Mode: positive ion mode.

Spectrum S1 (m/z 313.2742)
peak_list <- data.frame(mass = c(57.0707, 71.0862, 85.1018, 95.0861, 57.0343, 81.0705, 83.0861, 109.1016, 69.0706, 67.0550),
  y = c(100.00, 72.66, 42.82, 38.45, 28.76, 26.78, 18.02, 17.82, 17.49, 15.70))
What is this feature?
Small ions: 109.1016 C8H13+, 95.0861 C7H11+, 85.1018 C6H13+, 83.0861 C6H11+, 81.0705 C6H9+, 71.0862 C5H11+. No formula scored well. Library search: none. It comes off at 7.4 min.

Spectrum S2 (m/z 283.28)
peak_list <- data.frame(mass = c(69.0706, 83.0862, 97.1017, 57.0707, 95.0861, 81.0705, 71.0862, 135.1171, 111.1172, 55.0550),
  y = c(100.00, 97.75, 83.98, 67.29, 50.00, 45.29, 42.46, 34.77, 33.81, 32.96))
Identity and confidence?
Small ions: 83.0862 C6H11+, 81.0705 C6H9+, 71.0862 C5H11+. No formula scored well. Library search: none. It comes off at 7.4 min.

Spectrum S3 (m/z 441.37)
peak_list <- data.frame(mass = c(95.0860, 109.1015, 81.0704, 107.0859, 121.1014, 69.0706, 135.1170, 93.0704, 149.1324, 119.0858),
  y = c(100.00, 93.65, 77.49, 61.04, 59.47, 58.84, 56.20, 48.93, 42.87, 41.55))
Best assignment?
Small ions: 149.1324 C11H17+, 135.1170 C10H15+, 119.0858 C9H11+, 109.1015 C8H13+, 107.0859 C8H11+, 95.0860 C7H11+, 93.0704 C7H9+, 81.0704 C6H9+, 69.0706 C5H9+. No formula scored well. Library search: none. It comes off at 7.4 min.

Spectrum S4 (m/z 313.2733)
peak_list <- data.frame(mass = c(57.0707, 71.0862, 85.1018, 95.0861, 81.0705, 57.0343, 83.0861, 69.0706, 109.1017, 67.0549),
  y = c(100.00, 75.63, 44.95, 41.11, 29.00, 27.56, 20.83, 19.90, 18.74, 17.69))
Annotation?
Small ions: 109.1017 C8H13+, 95.0861 C7H11+, 85.1018 C6H13+, 83.0861 C6H11+, 81.0705 C6H9+, 71.0862 C5H11+, 69.0706 C5H9+. No formula scored well. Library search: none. It comes off at 7.3 min.

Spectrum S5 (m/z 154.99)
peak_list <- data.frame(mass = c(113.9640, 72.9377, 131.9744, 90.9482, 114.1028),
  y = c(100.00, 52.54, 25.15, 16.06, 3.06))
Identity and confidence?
Reads as inorganic or metal-containing ion. (p = 0.80). It comes off at 7.3 min.

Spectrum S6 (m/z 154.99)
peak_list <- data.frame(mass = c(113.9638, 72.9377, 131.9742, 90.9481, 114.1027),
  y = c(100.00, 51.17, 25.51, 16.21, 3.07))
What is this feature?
Reads as inorganic or metal-containing ion. (p = 0.80). It comes off at 7.2 min.

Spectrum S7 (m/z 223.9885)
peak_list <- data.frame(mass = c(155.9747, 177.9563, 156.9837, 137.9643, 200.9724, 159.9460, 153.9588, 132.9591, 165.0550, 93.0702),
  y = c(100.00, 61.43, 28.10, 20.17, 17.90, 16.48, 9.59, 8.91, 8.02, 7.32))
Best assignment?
Reads as inorganic or metal-containing ion. (p = 0.80). It comes off at 7.2 min.

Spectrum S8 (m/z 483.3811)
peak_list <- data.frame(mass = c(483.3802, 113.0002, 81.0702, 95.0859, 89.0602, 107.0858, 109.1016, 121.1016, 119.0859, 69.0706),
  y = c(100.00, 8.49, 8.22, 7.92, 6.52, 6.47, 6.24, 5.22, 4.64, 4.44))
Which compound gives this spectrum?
Small ions: 119.0859 C9H11+, 109.1016 C8H13+, 107.0858 C8H11+, 95.0859 C7H11+, 89.0602 C4H9O2+, 81.0702 C6H9+. No formula scored well. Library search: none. It comes off at 7.4 min.

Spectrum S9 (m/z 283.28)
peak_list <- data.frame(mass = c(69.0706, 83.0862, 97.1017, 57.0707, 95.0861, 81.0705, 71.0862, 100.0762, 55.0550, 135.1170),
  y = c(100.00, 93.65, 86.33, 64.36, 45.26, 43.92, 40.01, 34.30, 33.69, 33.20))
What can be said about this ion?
Small ions: 83.0862 C6H11+, 81.0705 C6H9+, 71.0862 C5H11+. No formula scored well. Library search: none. It comes off at 7.3 min.

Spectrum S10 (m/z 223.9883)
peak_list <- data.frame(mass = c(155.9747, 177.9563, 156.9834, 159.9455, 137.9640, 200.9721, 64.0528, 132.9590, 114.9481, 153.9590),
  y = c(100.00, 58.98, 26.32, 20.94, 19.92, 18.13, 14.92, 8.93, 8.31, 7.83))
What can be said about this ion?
Reads as inorganic or metal-containing ion. (p = 0.80). It comes off at 7.2 min.

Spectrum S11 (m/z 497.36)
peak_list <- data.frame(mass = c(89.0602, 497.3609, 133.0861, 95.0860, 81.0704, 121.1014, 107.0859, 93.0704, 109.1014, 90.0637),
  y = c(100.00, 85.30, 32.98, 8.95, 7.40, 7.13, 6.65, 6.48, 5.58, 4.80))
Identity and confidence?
Small ions: 133.0861 C6H13O3+, 109.1014 C8H13+, 107.0859 C8H11+, 95.0860 C7H11+, 93.0704 C7H9+, 89.0602 C4H9O2+, 81.0704 C6H9+. No formula scored well. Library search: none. It comes off at 7.4 min.

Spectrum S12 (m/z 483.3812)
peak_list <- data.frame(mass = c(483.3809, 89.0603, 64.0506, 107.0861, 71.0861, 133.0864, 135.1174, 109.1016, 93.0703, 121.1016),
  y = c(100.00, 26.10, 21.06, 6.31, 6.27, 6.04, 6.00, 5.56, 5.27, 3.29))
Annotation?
Small ions: 135.1174 C10H15+, 133.0864 C6H13O3+, 109.1016 C8H13+, 107.0861 C8H11+, 93.0703 C7H9+, 89.0603 C4H9O2+, 71.0861 C5H11+. No formula scored well. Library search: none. It comes off at 7.4 min.

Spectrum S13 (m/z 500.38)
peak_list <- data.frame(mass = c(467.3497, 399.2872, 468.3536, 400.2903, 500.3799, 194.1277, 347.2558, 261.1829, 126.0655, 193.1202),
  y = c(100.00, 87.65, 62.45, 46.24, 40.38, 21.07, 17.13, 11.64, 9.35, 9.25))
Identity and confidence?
No formula scored well. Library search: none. It comes off at 7.4 min.

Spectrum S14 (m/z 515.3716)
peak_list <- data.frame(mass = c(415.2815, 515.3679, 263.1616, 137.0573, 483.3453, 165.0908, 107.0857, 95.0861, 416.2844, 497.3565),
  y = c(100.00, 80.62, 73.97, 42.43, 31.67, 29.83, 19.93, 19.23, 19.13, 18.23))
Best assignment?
Small ions: 107.0857 C8H11+, 95.0861 C7H11+. No formula scored well. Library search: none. It comes off at 7.3 min.

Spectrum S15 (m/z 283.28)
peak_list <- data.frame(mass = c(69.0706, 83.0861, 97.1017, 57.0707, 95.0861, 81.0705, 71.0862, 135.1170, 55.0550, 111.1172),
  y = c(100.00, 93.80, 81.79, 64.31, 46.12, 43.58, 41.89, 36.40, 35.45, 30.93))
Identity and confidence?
Small ions: 83.0861 C6H11+, 81.0705 C6H9+, 71.0862 C5H11+. No formula scored well. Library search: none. It comes off at 7.4 min.

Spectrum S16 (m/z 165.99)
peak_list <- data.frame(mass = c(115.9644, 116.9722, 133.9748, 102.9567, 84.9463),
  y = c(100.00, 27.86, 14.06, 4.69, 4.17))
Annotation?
Reads as inorganic or metal-containing ion. (p = 0.80). It comes off at 7.3 min.

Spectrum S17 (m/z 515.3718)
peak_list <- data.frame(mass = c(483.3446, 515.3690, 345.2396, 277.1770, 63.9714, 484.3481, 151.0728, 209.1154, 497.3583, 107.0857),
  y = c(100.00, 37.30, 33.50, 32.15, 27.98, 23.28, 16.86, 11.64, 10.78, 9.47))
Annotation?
Small ions: 107.0857 C8H11+. No formula scored well. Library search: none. It comes off at 7.2 min.

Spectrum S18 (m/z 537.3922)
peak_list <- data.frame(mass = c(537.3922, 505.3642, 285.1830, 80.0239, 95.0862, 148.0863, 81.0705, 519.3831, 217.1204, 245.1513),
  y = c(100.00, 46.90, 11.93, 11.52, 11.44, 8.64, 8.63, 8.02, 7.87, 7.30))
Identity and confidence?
Small ions: 95.0862 C7H11+, 81.0705 C6H9+. No formula scored well. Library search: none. It comes off at 7.4 min.

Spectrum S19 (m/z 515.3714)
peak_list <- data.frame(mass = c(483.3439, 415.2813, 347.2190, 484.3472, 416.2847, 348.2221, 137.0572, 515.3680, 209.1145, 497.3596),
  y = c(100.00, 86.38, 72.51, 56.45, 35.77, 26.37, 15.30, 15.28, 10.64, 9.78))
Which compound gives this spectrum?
No formula scored well. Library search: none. It comes off at 7.2 min.

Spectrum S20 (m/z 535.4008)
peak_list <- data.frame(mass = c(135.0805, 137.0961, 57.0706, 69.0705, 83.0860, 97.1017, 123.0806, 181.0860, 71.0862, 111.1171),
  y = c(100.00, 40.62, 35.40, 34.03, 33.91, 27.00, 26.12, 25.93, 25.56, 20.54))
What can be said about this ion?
Small ions: 137.0961 C9H13O+, 135.0805 C9H11O+, 123.0806 C8H11O+, 111.1171 C8H15+, 97.1017 C7H13+, 83.0860 C6H11+, 71.0862 C5H11+, 69.0705 C5H9+. No formula scored well. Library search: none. It comes off at 7.2 min.

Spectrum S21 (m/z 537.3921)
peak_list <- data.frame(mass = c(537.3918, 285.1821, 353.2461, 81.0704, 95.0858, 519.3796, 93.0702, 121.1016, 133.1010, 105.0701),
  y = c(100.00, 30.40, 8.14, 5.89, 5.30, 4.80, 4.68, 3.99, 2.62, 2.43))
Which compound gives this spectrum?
Small ions: 133.1010 C10H13+, 105.0701 C8H9+, 95.0858 C7H11+, 93.0702 C7H9+, 81.0704 C6H9+. No formula scored well. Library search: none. It comes off at 7.3 min.

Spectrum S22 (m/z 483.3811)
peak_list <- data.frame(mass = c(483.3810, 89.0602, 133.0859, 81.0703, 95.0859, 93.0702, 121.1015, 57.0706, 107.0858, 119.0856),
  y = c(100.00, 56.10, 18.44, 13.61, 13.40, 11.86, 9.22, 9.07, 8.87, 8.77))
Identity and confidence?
Small ions: 133.0859 C6H13O3+, 119.0856 C9H11+, 107.0858 C8H11+, 95.0859 C7H11+, 93.0702 C7H9+, 89.0602 C4H9O2+, 81.0703 C6H9+. No formula scored well. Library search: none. It comes off at 7.3 min.

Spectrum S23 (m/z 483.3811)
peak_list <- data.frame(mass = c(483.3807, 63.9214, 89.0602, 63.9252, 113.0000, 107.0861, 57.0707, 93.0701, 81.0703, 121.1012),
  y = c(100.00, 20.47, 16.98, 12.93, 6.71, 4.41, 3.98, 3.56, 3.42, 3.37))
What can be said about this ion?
Small ions: 107.0861 C8H11+, 93.0701 C7H9+, 89.0602 C4H9O2+, 81.0703 C6H9+. No formula scored well. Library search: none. It comes off at 7.4 min.

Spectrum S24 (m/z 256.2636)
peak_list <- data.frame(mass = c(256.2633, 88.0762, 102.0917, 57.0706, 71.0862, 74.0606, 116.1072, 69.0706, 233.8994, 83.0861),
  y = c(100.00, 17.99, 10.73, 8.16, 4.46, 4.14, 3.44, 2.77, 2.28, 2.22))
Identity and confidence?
Small ions: 116.1072 C6H14NO+, 102.0917 C5H12NO+, 88.0762 C4H10NO+, 83.0861 C6H11+, 74.0606 C3H8NO+, 71.0862 C5H11+, 69.0706 C5H9+. No formula scored well. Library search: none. It comes off at 7.2 min.

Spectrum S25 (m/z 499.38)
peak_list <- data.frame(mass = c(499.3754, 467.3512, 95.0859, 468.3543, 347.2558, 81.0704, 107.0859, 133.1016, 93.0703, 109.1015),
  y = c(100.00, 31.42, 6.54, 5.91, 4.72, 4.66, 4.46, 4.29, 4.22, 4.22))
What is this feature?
Small ions: 133.1016 C10H13+, 109.1015 C8H13+, 107.0859 C8H11+, 95.0859 C7H11+, 93.0703 C7H9+, 81.0704 C6H9+. No formula scored well. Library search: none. It comes off at 7.4 min.

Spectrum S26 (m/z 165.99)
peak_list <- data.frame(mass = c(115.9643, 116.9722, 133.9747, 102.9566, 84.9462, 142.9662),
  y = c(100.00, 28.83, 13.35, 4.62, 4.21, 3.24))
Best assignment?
Reads as inorganic or metal-containing ion. (p = 0.80). It comes off at 7.3 min.

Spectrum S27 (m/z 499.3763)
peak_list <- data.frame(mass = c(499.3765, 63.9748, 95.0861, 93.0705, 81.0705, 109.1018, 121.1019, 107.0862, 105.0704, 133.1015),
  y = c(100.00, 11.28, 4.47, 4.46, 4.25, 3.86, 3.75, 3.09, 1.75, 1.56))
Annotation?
Small ions: 133.1015 C10H13+, 109.1018 C8H13+, 107.0862 C8H11+, 105.0704 C8H9+, 95.0861 C7H11+, 93.0705 C7H9+, 81.0705 C6H9+. No formula scored well. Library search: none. It comes off at 7.1 min.

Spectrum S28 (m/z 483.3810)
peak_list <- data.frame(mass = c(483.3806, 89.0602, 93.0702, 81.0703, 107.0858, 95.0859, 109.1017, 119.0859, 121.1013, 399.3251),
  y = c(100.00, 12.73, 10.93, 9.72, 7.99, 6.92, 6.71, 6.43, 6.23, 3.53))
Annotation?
Small ions: 119.0859 C9H11+, 109.1017 C8H13+, 107.0858 C8H11+, 95.0859 C7H11+, 93.0702 C7H9+, 89.0602 C4H9O2+, 81.0703 C6H9+. No formula scored well. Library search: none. It comes off at 7.3 min.

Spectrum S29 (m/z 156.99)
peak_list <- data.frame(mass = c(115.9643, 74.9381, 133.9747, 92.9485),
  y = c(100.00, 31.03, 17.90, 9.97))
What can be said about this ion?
Reads as inorganic or metal-containing ion. (p = 0.80). It comes off at 7.2 min.

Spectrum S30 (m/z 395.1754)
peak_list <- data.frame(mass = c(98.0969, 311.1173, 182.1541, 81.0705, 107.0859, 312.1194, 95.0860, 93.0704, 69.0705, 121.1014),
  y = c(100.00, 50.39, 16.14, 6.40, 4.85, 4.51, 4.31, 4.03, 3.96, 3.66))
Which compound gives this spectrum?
Small ions: 98.0969 C6H12N+, 81.0705 C6H9+. No formula scored well. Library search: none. It comes off at 7.2 min.

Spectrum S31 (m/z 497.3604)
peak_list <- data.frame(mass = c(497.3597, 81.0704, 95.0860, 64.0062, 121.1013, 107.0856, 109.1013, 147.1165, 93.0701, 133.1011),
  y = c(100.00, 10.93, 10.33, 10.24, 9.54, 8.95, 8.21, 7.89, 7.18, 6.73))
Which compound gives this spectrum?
Small ions: 133.1011 C10H13+, 109.1013 C8H13+, 107.0856 C8H11+, 95.0860 C7H11+, 93.0701 C7H9+, 81.0704 C6H9+. No formula scored well. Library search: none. It comes off at 7.3 min.

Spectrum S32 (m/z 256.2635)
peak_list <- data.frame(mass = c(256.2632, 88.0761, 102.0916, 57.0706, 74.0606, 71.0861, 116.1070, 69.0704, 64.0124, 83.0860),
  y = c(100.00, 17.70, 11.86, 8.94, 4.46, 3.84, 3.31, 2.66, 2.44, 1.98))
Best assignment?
Small ions: 116.1070 C6H14NO+, 102.0916 C5H12NO+, 88.0761 C4H10NO+, 83.0860 C6H11+, 74.0606 C3H8NO+, 71.0861 C5H11+, 69.0704 C5H9+. No formula scored well. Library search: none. It comes off at 7.2 min.

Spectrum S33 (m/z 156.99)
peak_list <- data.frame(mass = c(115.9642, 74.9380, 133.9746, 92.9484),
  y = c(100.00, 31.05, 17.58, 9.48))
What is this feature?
Reads as inorganic or metal-containing ion. (p = 0.80). It comes off at 7.2 min.

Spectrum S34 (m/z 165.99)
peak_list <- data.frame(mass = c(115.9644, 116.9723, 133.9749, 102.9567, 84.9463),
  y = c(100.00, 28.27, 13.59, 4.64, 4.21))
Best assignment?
Reads as inorganic or metal-containing ion. (p = 0.80). It comes off at 7.4 min.

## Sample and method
Source: Euphorbiaceae
Instrument: Q-Exactive Plus
Preparation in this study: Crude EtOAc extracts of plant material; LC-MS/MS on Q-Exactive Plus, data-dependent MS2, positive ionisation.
Extract: ethyl acetate
Method: Q-Exactive Plus, ddMS2, positive mode
Material: plant crude extract
Setting: New Caledonia
Dataset: New Caledonian Euphorbiaceae part2
